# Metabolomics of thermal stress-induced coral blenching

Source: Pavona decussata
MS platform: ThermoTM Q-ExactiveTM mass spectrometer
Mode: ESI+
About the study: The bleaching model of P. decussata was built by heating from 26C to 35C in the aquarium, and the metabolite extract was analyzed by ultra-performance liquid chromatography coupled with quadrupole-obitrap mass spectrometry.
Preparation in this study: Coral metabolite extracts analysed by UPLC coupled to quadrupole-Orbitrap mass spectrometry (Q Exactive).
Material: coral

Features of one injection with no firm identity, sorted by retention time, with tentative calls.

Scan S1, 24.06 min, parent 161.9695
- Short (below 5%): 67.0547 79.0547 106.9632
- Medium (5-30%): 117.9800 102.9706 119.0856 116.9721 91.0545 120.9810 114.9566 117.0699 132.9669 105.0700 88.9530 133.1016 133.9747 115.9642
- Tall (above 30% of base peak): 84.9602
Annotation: Likely inorganic or metal-containing ion. (p = 0.80)

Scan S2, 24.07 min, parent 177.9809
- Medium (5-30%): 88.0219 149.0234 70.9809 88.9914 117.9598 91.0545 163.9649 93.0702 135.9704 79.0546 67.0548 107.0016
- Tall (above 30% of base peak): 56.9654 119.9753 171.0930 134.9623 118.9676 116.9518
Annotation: Likely inorganic or metal-containing ion. A better scan would help confirm this. (p = 0.78)

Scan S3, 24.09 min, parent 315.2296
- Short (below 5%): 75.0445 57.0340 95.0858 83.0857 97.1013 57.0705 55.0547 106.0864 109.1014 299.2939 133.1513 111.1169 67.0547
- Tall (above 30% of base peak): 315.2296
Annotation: Tentatively the lipid FA 18:3 methyl ester (C19H32O2, [M+Na]+). This ion alone may not settle the call. (p = 0.58)
